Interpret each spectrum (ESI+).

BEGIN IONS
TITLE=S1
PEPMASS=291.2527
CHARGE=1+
69.070 39 C5H9+
71.049 33 C4H7O+
71.086 32 C5H11+
81.070 65 C6H9+
83.086 35 C6H11+
89.060 68
95.086 100 C7H11+
105.070 33 C8H9+
107.086 60 C8H11+
109.101 73 C8H13+
119.086 47 C9H11+
121.101 74 C9H13+
123.081 47 C8H11O+
123.117 83 C9H15+
133.101 62 C10H13+
135.117 60 C10H15+
147.117 53 C11H15+
149.133 52 C11H17+
151.039 66
159.117 37
163.149 35
175.149 37 C13H19+
193.086 45
207.771 56
249.186 56
255.211 37
273.185 47
273.221 96
END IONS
Ion C16H35O4+, likely [M+H]+ of C16H34O4; structure open. This scan alone may not settle the call. Confidence 0.89. Eluted at 19.7 min.
Chance of each structure for C16H34O4 [M+H]+: 2-[2-(2-decoxyethoxy)ethoxy]ethanol, CCCCCCCCCCOCCOCCOCCO, p=0.25 | not listed, p=0.75

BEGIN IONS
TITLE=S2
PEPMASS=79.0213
61.011 22 C2H5S+
62.019 5
62.990 2
63.998 65
79.021 100 C2H7OS+ (precursor)
END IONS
C2H6OS, seen as [M+H]+; assigned to Dimethyl sulfoxide, C[S+](C)[O-]. Confidence 0.90. Eluted at 19.7 min.
Chance of each structure for C2H6OS [M+H]+: Dimethyl sulfoxide, C[S+](C)[O-], p=0.90 | not listed, p=0.10

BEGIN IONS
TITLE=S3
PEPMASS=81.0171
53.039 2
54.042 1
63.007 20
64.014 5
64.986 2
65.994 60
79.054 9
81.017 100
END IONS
Precursor loses H2O to 63.007. Formula: undetermined. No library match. Eluted at 19.8 min.

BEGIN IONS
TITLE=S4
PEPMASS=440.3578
57.070 12 C4H9+
71.086 16 C5H11+
85.101 14 C6H13+
87.044 3
89.060 100 C4H9O2+
107.070 3
133.086 61 C6H13O3+
177.112 10 C8H17O4+
195.123 3
208.165 3
208.177 2
239.149 3
283.175 8 C12H27O7+
END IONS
[M+NH4]+ of C22H46O7; a weak lead is CCCCCCCCCCOCCOCCOCCOCCOCCOCCO or something close to it. Confidence 0.62. Eluted at 19.8 min.
Chance of each structure for C22H46O7 [M+NH4]+: CCCCCCCCCCOCCOCCOCCOCCOCCOCCO, p=0.62 | CC(C)CCCCCCCOCCOCCOCCOCCOCCOCCO, p=0.06 | not listed, p=0.32

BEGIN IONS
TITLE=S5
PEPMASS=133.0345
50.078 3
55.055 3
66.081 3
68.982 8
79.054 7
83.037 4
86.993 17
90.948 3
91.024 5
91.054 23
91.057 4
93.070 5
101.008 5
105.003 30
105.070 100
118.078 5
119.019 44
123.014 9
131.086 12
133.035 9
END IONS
Reads as magnesium adduct ion (MgC3H9O4+). Confidence 0.83. Eluted at 19.8 min.

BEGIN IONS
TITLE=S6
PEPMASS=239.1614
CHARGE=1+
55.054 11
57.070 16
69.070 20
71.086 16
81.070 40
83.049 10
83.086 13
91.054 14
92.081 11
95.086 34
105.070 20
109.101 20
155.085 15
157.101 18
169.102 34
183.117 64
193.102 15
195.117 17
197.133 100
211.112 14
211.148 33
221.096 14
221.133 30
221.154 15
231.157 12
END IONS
Fragments with one fitting formula: 83.086 C6H11+, 71.086 C5H11+, 69.070 C5H9+, 57.070 C4H9+, 55.054 C4H7+. Formula: undetermined. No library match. Eluted at 19.6 min.

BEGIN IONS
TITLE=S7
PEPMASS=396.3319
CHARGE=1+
57.070 14 C4H9+
71.086 17 C5H11+
80.988 4
85.101 13 C6H13+
89.060 100 C4H9O2+
107.071 5 C4H11O3+
118.943 3
133.086 73 C6H13O3+
177.112 10 C8H17O4+
210.886 6
239.149 21 C10H23O6+
255.275 4
320.384 4
378.210 5
378.255 5
END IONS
[M+NH4]+ of C20H42O6; a weak lead is 2-[2-[2-[2-(2-decoxyethoxy)ethoxy]ethoxy]ethoxy]ethanol, CCCCCCCCCCOCCOCCOCCOCCOCCO or something close to it. Class: Organooxygen compounds. Confidence 0.50. Eluted at 19.8 min.
Chance of each structure for C20H42O6 [M+NH4]+: 2-[2-[2-[2-(2-decoxyethoxy)ethoxy]ethoxy]ethoxy]ethanol, CCCCCCCCCCOCCOCCOCCOCCOCCO, p=0.50 | CCCCC(C)CCCCOCCOCCOCCOCCOCCO, p=0.06 | CCCCCCC(C)CCOCCOCCOCCOCCOCCO, p=0.05 | CC(C)CCCCCCCOCCOCCOCCOCCOCCO, p=0.04 | CCCCCC(C)CCCOCCOCCOCCOCCOCCO, p=0.04 | not listed, p=0.31

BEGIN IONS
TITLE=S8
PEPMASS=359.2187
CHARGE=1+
81.070 4 C6H9+
83.086 3 C6H11+
95.086 6 C7H11+
97.065 2 C6H9O+
107.086 3 C8H11+
109.065 2 C7H9O+
109.102 6 C8H13+
119.086 2 C9H11+
121.102 3 C9H13+
123.117 3 C9H15+
133.102 2 C10H13+
135.081 2 C9H11O+
135.117 3 C10H15+
145.102 3 C11H13+
147.117 2 C11H15+
149.133 2 C11H17+
157.101 2 C12H13+
159.117 2 C12H15+
161.133 3 C12H17+
299.237 2
313.253 2
315.230 2 C19H32NaO2+
327.176 2
327.195 5 C19H28NaO3+
327.229 14
341.211 12 C20H30NaO3+
341.248 8
359.220 100 C20H32NaO4+ (precursor)
END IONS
Ion C20H32NaO4+, likely [M+Na]+ of C20H32O4; structure open. Confidence 0.93. Eluted at 19.6 min.

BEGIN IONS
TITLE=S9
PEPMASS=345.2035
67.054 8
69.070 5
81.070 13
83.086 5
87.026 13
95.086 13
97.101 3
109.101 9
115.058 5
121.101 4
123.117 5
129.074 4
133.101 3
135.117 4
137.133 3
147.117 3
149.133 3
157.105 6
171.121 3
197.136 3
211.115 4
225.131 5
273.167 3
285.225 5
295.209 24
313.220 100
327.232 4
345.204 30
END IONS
The ion is C19H30NaO4+. This scan alone may not settle the call. Some main peaks are unassigned, so the spectrum may be mixed. Eluted at 19.6 min.

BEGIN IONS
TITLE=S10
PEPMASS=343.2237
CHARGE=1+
81.070 1 C6H9+
95.086 2 C7H11+
107.086 1 C8H11+
109.101 2 C8H13+
119.086 1 C9H11+
121.101 1 C9H13+
123.117 2 C9H15+
133.101 1 C10H13+
135.117 2 C10H15+
139.003 1
147.117 1 C11H15+
157.013 3
159.117 1 C12H15+
161.133 1 C12H17+
173.132 1 C13H17+
175.149 1 C13H19+
187.149 1 C14H19+
199.148 1 C15H19+
209.796 1
240.232 5
249.014 1
311.128 1
311.200 3 C19H28NaO2+
325.159 1
325.180 1
325.214 17 C20H30NaO2+
325.253 2
343.225 100 C20H32NaO3+ (precursor)
END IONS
Ion formula probably C20H32NaO3+. Confidence 0.59. Eluted at 19.7 min.

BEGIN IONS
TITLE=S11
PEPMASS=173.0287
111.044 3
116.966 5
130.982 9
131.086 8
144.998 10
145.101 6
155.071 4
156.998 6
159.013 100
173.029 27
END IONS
Formula: undetermined. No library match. Eluted at 19.7 min.

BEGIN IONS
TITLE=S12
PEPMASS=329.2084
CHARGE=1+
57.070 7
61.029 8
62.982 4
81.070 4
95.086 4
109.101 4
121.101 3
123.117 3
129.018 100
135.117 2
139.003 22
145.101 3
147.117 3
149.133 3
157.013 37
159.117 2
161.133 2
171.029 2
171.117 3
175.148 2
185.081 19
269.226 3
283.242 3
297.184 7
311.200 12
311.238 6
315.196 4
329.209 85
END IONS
Ion formula probably C19H30NaO3+. Possibly formed in the source. Eluted at 19.8 min.

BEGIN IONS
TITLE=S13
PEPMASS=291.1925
57.070 5 C4H9+
69.070 8 C5H9+
81.070 12 C6H9+
83.086 6 C6H11+
95.086 15 C7H11+
107.086 10 C8H11+
109.101 13 C8H13+
119.086 5 C9H11+
121.101 11 C9H13+
123.117 15 C9H15+
133.102 5 C10H13+
135.117 11 C10H15+
137.133 5 C10H17+
147.117 8 C11H15+
149.133 8 C11H17+
151.039 9
161.133 5 C12H17+
193.087 12
203.089 6
217.159 5 C15H21O+
231.211 6
245.227 6
249.185 6 C16H25O2+
255.211 7
273.165 5
273.185 10
273.221 13
291.194 100 C16H28NaO3+ (precursor)
END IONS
Ion formula probably C16H28NaO3+. This ion alone may not settle the call. Confidence 0.57. Eluted at 19.6 min.

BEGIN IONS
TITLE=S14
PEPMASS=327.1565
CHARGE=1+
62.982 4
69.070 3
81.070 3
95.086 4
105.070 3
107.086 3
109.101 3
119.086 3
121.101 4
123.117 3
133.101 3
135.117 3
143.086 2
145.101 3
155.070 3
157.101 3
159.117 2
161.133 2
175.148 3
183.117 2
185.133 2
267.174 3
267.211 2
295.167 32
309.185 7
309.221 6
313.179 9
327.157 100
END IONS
Ion formula probably C18H24NaO4+. This scan alone may not settle the call. Eluted at 19.6 min.

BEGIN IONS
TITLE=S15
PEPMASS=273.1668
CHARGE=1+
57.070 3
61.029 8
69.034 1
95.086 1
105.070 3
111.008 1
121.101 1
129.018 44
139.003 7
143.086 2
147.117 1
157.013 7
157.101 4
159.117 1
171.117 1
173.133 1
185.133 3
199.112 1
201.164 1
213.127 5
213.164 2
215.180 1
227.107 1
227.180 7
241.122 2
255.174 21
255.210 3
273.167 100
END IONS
Fragments with one fitting formula: 157.101 C12H13+, 105.070 C8H9+, 61.029 C2H5O2+, 57.070 C4H9+. Formula: undetermined. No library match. Eluted at 19.7 min.

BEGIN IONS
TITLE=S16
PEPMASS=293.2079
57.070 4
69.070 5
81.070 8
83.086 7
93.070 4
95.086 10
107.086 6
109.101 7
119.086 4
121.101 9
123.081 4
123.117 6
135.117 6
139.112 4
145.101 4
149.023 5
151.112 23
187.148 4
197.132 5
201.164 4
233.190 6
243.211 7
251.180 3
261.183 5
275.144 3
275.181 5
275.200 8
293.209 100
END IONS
Precursor loses CH4O to 261.183. Fragments with one fitting formula: 139.112 C9H15O+, 123.117 C9H15+, 109.101 C8H13+, 95.086 C7H11+, 93.070 C7H9+, 83.086 C6H11+, 81.070 C6H9+, 69.070 C5H9+, 57.070 C4H9+. Ranked ion formulas (unconfirmed): C13H29N2O5+, score 0.16. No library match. Eluted at 19.8 min.

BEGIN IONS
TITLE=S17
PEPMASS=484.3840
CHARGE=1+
57.070 11 C4H9+
59.049 3
71.086 14 C5H11+
73.065 2
85.101 16 C6H13+
87.044 3
89.060 100 C4H9O2+
133.086 63 C6H13O3+
177.112 12 C8H17O4+
327.202 3
END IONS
[M+NH4]+ of C24H50O8; a weak lead is CCCCCCCCCCOCCOCCOCCOCCOCCOCCOCCO or something close to it. Class: Organooxygen compounds. Confidence 0.67. Eluted at 19.8 min.
Chance of each structure for C24H50O8 [M+NH4]+: CCCCCCCCCCOCCOCCOCCOCCOCCOCCOCCO, p=0.67 | not listed, p=0.33

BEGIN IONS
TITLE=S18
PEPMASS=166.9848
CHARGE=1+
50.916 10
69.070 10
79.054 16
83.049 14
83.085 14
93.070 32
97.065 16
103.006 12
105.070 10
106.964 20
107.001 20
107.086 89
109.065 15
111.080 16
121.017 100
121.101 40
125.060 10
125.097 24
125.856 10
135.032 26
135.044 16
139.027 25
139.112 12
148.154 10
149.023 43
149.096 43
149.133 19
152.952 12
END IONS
Reads as inorganic or metal-containing ion. This scan alone may not settle the call. Confidence 0.78. Eluted at 19.7 min.

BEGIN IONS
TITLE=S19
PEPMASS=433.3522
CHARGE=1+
55.055 14 C4H7+
73.065 100 C4H9O+
81.070 4 C6H9+
93.070 3
95.086 10 C7H11+
105.070 3
107.086 4 C8H11+
109.101 5 C8H13+
123.081 3
129.973 3
131.086 3
133.101 3
135.117 4
137.096 3
137.133 3
147.117 3
149.133 4 C11H17+
159.117 3
161.133 4
177.089 4
185.132 4
187.149 3
365.206 6
397.275 3
401.138 5
401.180 3
401.267 10
415.283 6
END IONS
Ion formula probably C24H49O6+. This ion alone may not settle the call. Confidence 0.74. Eluted at 19.7 min.

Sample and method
Instrument: Q Exactive HF
Study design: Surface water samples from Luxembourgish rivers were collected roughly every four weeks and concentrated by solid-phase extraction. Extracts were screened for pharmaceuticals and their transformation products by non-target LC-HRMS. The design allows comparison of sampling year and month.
Method: LC-HRMS Q Exactive HF, positive mode
Setting: river, Luxembourg monitoring
Extract: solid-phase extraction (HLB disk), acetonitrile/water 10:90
Material: river surface water
Project: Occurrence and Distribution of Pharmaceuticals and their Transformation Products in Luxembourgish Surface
Keywords: non-target screening, MetFrag, open source, cheminformatics, transformation products, HRMS
